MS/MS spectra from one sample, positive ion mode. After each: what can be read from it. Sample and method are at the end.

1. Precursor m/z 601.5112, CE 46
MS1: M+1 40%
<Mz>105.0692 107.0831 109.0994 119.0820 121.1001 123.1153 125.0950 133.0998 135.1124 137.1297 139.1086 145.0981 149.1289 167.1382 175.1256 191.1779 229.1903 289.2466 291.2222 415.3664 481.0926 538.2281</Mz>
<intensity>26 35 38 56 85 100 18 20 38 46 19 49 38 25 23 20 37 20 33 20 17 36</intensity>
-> Tentative composition C39H69O4+. This scan alone may not settle the call. Some main peaks are unassigned, so the spectrum may be mixed. Retention time: 12.0 min.

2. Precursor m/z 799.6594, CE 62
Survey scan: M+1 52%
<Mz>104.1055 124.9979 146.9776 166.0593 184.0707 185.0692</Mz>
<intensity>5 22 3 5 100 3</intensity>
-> The ion is C46H92N2O6P+. Retention time: 12.1 min.

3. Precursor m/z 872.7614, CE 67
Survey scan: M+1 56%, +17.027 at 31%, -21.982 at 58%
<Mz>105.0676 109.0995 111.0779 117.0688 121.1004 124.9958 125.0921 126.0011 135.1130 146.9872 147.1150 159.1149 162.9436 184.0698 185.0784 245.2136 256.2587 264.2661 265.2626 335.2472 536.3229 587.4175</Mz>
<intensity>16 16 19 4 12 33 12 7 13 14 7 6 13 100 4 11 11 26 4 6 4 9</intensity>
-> By mass alone: 159.1149 C12H15+, 147.1150 C11H15+, 121.1004 C9H13+, 109.0995 C8H13+. Retention time: 12.1 min.

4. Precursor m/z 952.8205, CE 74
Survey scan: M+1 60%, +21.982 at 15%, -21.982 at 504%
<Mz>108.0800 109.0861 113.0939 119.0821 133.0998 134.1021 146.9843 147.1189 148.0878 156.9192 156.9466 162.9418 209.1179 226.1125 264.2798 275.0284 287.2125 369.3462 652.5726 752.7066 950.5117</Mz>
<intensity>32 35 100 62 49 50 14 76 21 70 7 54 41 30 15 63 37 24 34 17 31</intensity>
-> Tentative composition C59H111NNaO6+. This ion alone may not settle the call. Some main peaks are unassigned, so the spectrum may be mixed. Retention time: 12.2 min.

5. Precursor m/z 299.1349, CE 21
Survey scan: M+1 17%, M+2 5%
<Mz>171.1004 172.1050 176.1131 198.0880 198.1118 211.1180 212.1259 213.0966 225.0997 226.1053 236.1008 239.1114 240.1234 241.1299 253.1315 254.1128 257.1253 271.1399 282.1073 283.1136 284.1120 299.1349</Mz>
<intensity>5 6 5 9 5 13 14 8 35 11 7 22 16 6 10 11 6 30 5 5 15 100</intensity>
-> Likely formula C17H18N2O3 ([M+H]+, ion C17H19N2O3+). Retention time: 12.3 min.

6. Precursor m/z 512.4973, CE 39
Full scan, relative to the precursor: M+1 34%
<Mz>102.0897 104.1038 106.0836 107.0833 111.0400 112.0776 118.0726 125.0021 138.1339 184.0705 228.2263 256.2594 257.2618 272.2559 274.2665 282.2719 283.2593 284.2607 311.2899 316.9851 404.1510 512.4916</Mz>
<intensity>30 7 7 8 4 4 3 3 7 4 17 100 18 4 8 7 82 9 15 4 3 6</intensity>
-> The ion is C32H66NO3+. This scan alone may not settle the call. Some main peaks are unassigned, so the spectrum may be mixed. Retention time: 12.5 min.

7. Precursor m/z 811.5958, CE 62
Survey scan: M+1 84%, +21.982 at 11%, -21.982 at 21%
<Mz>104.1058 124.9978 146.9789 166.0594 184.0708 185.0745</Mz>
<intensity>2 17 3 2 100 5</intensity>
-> Likely the lipid PC 38:4 (C46H84NO8P, [M+H]+). What was isolated is the M+1 isotope of that ion. (p = 0.86). Retention time: 12.7 min.

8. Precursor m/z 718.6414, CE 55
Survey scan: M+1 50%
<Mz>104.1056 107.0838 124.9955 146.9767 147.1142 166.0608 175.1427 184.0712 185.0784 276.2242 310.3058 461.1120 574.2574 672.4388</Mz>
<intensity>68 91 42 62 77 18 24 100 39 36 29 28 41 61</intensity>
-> By mass alone: 107.0838 C8H11+, 104.1056 C5H14NO+. Retention time: 12.8 min.

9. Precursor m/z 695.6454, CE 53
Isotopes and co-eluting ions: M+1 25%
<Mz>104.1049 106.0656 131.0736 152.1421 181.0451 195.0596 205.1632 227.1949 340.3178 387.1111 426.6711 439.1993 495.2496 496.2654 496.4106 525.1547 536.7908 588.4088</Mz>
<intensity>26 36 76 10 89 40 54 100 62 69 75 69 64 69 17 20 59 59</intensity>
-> Tentative composition C47H84NO2+. What was isolated is the M+1 isotope of that ion. Retention time: 13.0 min.

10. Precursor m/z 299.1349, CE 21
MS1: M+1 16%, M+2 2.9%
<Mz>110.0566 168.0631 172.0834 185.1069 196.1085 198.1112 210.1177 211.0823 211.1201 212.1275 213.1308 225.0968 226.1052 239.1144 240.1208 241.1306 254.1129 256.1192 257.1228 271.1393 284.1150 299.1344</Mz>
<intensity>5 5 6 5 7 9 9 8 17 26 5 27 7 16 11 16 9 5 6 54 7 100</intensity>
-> Mass differences fit CO to 271.1393, CH3NO to 254.1129, C2H4O2 to 239.1144. Retention time: 13.1 min.

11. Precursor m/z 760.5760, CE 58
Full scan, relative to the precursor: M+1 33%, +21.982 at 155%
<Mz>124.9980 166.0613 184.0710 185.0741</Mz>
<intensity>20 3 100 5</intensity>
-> Tentatively the lipid PC 34:2 (C42H80NO8P, [M+H]+). What was isolated is the M+2 isotope of that ion. (p = 0.68). Retention time: 13.1 min.

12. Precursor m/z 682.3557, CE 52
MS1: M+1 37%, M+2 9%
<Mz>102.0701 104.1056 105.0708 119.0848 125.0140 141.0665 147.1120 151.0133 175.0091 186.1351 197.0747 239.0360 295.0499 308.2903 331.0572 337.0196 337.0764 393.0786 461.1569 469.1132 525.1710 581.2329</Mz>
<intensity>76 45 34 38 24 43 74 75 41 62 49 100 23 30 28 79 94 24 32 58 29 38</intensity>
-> By mass alone: 119.0848 C9H11+, 104.1056 C5H14NO+. Retention time: 13.2 min.

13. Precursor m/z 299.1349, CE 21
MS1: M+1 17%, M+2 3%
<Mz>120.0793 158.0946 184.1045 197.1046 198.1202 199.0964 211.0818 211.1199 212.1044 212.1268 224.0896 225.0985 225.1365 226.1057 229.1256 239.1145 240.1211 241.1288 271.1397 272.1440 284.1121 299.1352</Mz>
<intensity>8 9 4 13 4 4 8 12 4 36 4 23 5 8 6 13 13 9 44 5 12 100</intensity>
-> Tentative composition C17H19N2O3+. This scan alone may not settle the call. Retention time: 13.6 min.

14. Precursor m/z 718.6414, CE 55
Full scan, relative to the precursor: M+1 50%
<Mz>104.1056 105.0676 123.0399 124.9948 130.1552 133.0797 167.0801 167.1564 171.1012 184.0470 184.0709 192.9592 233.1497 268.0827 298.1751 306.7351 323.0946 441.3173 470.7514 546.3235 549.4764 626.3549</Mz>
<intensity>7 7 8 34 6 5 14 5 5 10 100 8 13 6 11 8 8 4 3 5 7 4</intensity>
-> By mass alone: 171.1012 C9H15O3+, 104.1056 C5H14NO+. Retention time: 13.7 min.

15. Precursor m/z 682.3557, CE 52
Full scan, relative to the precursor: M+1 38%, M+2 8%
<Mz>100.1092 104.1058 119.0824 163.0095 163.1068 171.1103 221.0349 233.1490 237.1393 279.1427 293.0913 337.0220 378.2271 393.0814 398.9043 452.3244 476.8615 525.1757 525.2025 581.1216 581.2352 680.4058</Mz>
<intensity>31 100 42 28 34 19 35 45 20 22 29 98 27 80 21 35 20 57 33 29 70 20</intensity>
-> By mass alone: 104.1058 C5H14NO+. Retention time: 13.8 min.

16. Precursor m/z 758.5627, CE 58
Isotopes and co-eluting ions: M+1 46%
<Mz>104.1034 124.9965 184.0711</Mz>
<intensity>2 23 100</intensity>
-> Likely formula C42H80NO8P ([M+H]+, ion C42H81NO8P+). Likely class: Glycerophospholipids. (p = 0.99). Retention time: 15.7 min.
Peak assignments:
  m/z 184.0711 C5H15NO4P+

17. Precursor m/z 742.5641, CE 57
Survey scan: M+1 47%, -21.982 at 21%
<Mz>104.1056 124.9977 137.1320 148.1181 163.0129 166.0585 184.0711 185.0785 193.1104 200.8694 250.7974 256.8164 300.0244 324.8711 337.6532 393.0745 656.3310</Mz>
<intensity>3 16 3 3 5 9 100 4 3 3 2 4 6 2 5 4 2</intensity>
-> Likely formula C42H80NO7P ([M+H]+, ion C42H81NO7P+). Likely class: Glycerophospholipids. This scan alone may not settle the call. (p = 0.80). Retention time: 15.8 min.
Peak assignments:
  m/z 184.0711 C5H15NO4P+

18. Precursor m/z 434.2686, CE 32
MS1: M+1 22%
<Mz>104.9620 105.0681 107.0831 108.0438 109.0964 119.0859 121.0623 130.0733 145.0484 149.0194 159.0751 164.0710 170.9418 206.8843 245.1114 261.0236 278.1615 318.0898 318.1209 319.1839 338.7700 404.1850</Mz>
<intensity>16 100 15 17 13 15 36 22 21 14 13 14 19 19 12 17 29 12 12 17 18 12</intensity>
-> By mass alone: 159.0751 C6H11N2O3+, 108.0438 C6H6NO+, 105.0681 C8H9+. Retention time: 16.4 min.

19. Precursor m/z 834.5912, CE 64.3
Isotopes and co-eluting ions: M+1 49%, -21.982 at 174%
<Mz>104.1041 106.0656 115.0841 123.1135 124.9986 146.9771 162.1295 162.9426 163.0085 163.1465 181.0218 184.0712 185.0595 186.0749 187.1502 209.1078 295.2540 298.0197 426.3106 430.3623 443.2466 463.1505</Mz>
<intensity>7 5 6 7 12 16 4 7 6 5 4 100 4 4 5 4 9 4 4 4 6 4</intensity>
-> Tentatively the lipid PC 40:6 (C48H84NO8P, [M+H]+). (p = 0.63). Retention time: 16.4 min.
Peak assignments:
  m/z 184.0712 C5H15NO4P+
  m/z 163.1465 C12H19+
  m/z 124.9986 C2H6O4P+

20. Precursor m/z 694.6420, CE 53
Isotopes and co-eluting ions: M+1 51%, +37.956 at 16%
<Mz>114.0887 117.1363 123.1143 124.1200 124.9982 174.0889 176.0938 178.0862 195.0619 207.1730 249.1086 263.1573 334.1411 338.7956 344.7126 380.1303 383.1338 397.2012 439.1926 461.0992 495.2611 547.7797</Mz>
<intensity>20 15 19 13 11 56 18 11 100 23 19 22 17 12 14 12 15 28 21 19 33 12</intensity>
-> Not annotated. Retention time: 16.6 min.

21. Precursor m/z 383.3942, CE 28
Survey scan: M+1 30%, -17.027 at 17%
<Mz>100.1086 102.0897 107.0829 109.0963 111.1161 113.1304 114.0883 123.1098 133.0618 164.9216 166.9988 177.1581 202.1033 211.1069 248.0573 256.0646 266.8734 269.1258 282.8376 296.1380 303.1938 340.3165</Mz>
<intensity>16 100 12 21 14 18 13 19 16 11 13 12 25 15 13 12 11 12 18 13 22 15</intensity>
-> By mass alone: 111.1161 C8H15+. Retention time: 16.6 min.

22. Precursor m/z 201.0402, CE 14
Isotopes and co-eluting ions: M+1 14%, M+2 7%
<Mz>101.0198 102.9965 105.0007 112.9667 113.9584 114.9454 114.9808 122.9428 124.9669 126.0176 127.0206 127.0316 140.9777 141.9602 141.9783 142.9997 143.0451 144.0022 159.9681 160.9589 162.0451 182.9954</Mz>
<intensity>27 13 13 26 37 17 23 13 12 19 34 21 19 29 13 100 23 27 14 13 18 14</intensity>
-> By mass alone: 126.0176 C5H4NO3+. Retention time: 17.6 min.

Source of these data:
Organism or sample type: Homo sapiens
MS platform: Agilent 6550 QTOF
Sample metadata: material: follicular fluid; method: RPLC positive mode; sample source: Follicular fluid; fertility status: Control
Study: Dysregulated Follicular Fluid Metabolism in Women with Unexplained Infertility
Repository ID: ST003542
